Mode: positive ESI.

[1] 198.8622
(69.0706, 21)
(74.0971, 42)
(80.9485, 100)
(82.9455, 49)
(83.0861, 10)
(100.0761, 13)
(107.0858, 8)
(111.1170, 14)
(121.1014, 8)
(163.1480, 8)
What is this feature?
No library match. No formula scored well. Observed at 19.3 min.

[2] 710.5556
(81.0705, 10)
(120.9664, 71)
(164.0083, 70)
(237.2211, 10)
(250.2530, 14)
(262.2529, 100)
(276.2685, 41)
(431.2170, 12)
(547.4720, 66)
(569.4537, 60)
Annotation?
Probably HexCer 35:3;O2, C41H75NO8, as [M+H]+. (p = 0.74). Observed at 21.2 min.
Fragment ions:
  81.0705 = C6H9+
  237.2211 = C16H29O+
  250.2530 = C17H32N+
  262.2529 = C18H32N+
  276.2685 = C19H34N+
  547.4720 = C35H63O4+

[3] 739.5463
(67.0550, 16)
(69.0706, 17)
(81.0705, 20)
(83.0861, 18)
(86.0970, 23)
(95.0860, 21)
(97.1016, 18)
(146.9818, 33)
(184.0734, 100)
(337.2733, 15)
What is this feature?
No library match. No formula scored well. By mass alone: 97.1016 C7H13+, 95.0860 C7H11+, 86.0970 C5H12N+, 83.0861 C6H11+, 81.0705 C6H9+, 69.0706 C5H9+, 67.0550 C5H7+. Observed at 21.5 min.

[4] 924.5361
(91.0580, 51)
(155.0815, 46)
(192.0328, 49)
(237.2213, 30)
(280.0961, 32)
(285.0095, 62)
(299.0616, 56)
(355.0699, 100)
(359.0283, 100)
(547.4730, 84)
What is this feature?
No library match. No formula scored well. Observed at 19.4 min.

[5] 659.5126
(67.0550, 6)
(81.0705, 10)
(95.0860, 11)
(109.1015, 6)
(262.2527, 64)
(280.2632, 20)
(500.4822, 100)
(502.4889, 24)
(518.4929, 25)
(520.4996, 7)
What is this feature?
Ion formula C36H72N2O6P+; adduct and structure open. Observed at 20.4 min.

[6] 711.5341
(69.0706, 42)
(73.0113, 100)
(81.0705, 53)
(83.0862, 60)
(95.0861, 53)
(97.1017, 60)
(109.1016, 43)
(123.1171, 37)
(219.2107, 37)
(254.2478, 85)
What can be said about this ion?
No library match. No formula scored well. By mass alone: 123.1171 C9H15+, 109.1016 C8H13+, 97.1017 C7H13+, 95.0861 C7H11+, 83.0862 C6H11+, 81.0705 C6H9+, 69.0706 C5H9+. Observed at 21.7 min.

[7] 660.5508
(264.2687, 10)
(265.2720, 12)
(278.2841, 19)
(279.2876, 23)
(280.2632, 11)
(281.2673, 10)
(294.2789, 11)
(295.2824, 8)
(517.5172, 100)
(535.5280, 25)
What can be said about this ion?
Tentative composition C37H76N2O5P+. What was isolated is the M+1 isotope of that ion. Observed at 22.0 min.

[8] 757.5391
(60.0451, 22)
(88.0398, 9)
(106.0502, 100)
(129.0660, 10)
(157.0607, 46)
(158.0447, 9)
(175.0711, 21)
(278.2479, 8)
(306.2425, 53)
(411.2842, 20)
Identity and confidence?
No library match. No formula scored well. By mass alone: 157.0607 C6H9N2O3+, 129.0660 C5H9N2O2+, 106.0502 C3H8NO3+, 88.0398 C3H6NO2+, 60.0451 C2H6NO+. Observed at 20.2 min.

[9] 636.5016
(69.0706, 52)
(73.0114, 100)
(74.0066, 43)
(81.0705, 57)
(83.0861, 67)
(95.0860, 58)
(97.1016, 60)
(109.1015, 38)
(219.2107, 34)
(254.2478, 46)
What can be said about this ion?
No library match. No formula scored well. By mass alone: 109.1015 C8H13+, 97.1016 C7H13+, 95.0860 C7H11+, 83.0861 C6H11+, 81.0705 C6H9+, 69.0706 C5H9+. Observed at 21.5 min.

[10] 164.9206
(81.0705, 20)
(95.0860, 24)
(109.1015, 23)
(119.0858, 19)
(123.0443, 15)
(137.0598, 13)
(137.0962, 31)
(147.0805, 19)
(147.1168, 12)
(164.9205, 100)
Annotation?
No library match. No formula scored well. Observed at 18.8 min.

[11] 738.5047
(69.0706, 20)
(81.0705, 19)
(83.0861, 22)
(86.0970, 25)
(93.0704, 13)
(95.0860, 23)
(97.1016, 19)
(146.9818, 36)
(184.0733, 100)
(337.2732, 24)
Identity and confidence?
Ion formula C41H73NO8P+; adduct and structure open. Likely class: Glycerophospholipids. A better scan would help confirm this. (p = 0.93). Observed at 21.5 min.
Fragment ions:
  69.0706 = C5H9+
  81.0705 = C6H9+
  83.0861 = C6H11+
  86.0970 = C5H12N+
  93.0704 = C7H9+
  95.0860 = C7H11+
  97.1016 = C7H13+
  184.0733 = C5H15NO4P+

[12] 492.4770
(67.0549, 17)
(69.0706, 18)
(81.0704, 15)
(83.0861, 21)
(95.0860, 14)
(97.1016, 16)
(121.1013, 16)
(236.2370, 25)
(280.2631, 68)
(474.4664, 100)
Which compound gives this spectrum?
Ion formula C32H62NO2+; adduct and structure open. Observed at 20.0 min.

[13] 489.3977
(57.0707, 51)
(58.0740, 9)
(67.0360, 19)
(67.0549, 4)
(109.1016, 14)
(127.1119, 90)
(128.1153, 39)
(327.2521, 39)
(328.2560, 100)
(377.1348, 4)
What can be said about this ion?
Ion formula C27H54NO6+; adduct and structure open. What was isolated is the M+1 isotope of that ion. Observed at 19.5 min.

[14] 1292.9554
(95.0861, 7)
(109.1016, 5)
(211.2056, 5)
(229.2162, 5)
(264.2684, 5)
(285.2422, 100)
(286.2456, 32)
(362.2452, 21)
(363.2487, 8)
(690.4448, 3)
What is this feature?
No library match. No formula scored well. By mass alone: 109.1016 C8H13+, 95.0861 C7H11+. Observed at 21.4 min.

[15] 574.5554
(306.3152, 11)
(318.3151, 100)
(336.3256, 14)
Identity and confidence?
Ion formula C38H72NO2+; adduct and structure open. Observed at 20.9 min.

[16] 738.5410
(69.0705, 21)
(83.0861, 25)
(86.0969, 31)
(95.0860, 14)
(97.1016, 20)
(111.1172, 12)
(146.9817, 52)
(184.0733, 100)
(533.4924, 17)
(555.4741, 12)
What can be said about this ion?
Tentative composition C40H78NNaO7P+. Likely class: Glycerophospholipids. (p = 0.78). Observed at 21.4 min.
Fragment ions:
  69.0705 = C5H9+
  83.0861 = C6H11+
  86.0969 = C5H12N+
  95.0860 = C7H11+
  97.1016 = C7H13+
  111.1172 = C8H15+
  146.9817 = C2H5NaO4P+

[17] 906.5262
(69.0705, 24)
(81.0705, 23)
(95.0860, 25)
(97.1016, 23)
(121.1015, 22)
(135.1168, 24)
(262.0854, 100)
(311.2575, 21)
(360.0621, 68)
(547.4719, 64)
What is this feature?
Tentatively COC(=O)CC(CCCCCCCCCCCC(CCCCCC(C)OC1OC(CO)C(O)C(O)C1O)OC1OC(CO)C(O)C(O)C1O)OC1OC(CO)C(O)C(O)C1O or a related isomer (C41H76O20, [M+NH4]+). (p = 0.56). Observed at 19.4 min.
Structure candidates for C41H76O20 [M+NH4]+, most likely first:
  0.45 COC(=O)CC(CCCCCCCCCCCC(CCCCCC(C)OC1OC(CO)C(O)C(O)C1O)OC1OC(CO)C(O)C(O)C1O)OC1OC(CO)C(O)C(O)C1O
  0.55 not listed
Fragment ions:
  69.0705 = C5H9+
  81.0705 = C6H9+
  95.0860 = C7H11+
  97.1016 = C7H13+
  121.1015 = C9H13+
  135.1168 = C10H15+
  262.0854 = C14H14O5+•

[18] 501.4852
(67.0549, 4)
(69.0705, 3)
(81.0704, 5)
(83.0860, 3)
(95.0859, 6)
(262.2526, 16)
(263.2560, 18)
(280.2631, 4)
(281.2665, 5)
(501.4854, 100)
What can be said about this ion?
Tentative composition C34H62NO+. What was isolated is the M+1 isotope of that ion. Observed at 20.5 min.

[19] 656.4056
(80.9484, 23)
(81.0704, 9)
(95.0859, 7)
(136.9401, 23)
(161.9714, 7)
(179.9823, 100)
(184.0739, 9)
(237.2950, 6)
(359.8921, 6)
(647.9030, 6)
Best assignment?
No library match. No formula scored well. By mass alone: 95.0859 C7H11+, 81.0704 C6H9+. Observed at 19.9 min.

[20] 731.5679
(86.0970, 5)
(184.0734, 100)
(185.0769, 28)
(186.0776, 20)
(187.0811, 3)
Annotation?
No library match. Formula candidates: C40H80N2O7P+ (score 0.23, explains 90%). By mass alone: 86.0970 C5H12N+. Observed at 21.8 min.

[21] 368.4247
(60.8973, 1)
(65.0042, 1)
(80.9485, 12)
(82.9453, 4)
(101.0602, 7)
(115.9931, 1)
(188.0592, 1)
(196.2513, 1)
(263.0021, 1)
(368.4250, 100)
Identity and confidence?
Tentative composition C25H54N+. Observed at 18.8 min.

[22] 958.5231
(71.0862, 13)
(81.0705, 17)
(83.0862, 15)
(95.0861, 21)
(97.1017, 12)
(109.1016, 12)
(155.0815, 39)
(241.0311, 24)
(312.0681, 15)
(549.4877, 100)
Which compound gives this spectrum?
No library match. No formula scored well. By mass alone: 109.1016 C8H13+, 97.1017 C7H13+, 95.0861 C7H11+, 83.0862 C6H11+, 81.0705 C6H9+, 71.0862 C5H11+. Observed at 21.8 min.

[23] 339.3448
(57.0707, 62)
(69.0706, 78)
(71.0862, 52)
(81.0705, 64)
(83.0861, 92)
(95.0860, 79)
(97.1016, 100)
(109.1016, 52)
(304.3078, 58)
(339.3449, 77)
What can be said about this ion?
Tentatively the lipid FA 22:1 amide (C22H43NO, [M+H]+). What was isolated is the M+1 isotope of that ion. (p = 0.91). Observed at 18.9 min.

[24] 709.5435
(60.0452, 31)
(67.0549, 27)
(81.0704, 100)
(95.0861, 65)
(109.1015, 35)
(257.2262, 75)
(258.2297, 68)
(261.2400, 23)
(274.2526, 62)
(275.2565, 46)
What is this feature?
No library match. No formula scored well. By mass alone: 109.1015 C8H13+, 95.0861 C7H11+, 81.0704 C6H9+, 67.0549 C5H7+, 60.0452 C2H6NO+. Observed at 20.9 min.

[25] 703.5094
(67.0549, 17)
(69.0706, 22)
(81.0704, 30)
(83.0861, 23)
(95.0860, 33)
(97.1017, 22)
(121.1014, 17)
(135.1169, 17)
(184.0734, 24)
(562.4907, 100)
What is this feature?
Ion formula C38H73NO8P+; adduct and structure open. Likely class: Glycerophospholipids. What was isolated is the M+1 isotope of that ion. (p = 0.98). Observed at 21.6 min.

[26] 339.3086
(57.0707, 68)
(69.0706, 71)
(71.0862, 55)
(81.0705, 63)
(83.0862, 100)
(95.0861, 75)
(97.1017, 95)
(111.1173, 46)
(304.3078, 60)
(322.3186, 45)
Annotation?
Tentative composition C21H40NO2+. What was isolated is the M+1 isotope of that ion. (p = 0.85). Observed at 18.9 min.

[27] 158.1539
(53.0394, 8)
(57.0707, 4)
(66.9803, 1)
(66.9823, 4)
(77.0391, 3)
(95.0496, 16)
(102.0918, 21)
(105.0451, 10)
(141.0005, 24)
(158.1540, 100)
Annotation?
Ion C9H20NO+, likely [M+H]+ of C9H19NO; structure open. Observed at 18.8 min.

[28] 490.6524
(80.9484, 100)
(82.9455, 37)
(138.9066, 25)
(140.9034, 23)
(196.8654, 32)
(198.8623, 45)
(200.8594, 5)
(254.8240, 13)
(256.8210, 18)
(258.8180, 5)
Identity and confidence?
Likely inorganic or metal-containing ion. (p = 0.80). Observed at 19.8 min.

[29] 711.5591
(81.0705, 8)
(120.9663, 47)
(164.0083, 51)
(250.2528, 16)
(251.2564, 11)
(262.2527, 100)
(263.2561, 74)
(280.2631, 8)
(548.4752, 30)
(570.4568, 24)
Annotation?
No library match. No formula scored well. By mass alone: 81.0705 C6H9+. Observed at 20.8 min.

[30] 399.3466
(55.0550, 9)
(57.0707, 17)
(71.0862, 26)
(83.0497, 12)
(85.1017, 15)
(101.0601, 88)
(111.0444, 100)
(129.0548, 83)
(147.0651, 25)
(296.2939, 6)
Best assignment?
Ion C24H47O4+, likely [M+H]+ of C24H46O4; structure open. Likely class: Fatty Acyls. (p = 0.99). Observed at 20.3 min.
Structure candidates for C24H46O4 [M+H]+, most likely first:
  0.16 bis(7-methyloctyl) hexanedioate, CC(C)CCCCCCOC(=O)CCCCC(=O)OCCCCCCC(C)C
  0.03 dinonyl hexanedioate, CCCCCCCCCOC(=O)CCCCC(=O)OCCCCCCCCC
  0.81 not listed
Fragment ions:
  55.0550 = C4H7+
  57.0707 = C4H9+
  71.0862 = C5H11+
  83.0497 = C5H7O+
  85.1017 = C6H13+
  101.0601 = C5H9O2+
  111.0444 = C6H7O2+
  129.0548 = C6H9O3+
  147.0651 = C6H11O4+

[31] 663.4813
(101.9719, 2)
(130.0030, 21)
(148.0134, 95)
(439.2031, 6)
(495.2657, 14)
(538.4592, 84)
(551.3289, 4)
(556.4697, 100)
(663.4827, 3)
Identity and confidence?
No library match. Formula candidates: C37H68NaO8+ (score 0.49, explains 78%). Observed at 20.4 min.

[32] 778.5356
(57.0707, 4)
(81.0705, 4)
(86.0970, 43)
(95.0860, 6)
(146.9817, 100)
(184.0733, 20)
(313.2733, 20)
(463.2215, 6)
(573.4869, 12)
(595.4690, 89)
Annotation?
Tentative composition C42H78NNaO8P+. (p = 0.51). Observed at 21.9 min.
Fragment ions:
  86.0970 = C5H12N+
  95.0860 = C7H11+
  146.9817 = C2H5NaO4P+
  573.4869 = C35H66NaO4+

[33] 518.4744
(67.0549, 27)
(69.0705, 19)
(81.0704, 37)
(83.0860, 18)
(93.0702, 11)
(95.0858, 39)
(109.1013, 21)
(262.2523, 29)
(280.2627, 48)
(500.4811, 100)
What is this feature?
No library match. No formula scored well. By mass alone: 109.1013 C8H13+, 95.0858 C7H11+, 93.0702 C7H9+, 83.0860 C6H11+, 81.0704 C6H9+, 69.0705 C5H9+, 67.0549 C5H7+. Observed at 20.5 min.

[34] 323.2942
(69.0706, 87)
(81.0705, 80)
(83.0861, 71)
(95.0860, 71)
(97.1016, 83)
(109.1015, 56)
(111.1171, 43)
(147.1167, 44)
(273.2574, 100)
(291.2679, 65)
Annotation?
Ion formula C21H39O2+; adduct and structure open. Likely class: Fatty Acyls. (p = 1.00). Observed at 20.0 min.
Fragment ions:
  69.0706 = C5H9+
  81.0705 = C6H9+
  83.0861 = C6H11+
  95.0860 = C7H11+
  97.1016 = C7H13+
  109.1015 = C8H13+
  111.1171 = C8H15+
  147.1167 = C11H15+

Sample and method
Species named by the depositors: Bathymodiolus antarcticus|1684310
Acquired on: Q Exactive
Preparation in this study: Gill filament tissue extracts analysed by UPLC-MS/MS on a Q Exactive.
Run details: material: gill filament
Dataset: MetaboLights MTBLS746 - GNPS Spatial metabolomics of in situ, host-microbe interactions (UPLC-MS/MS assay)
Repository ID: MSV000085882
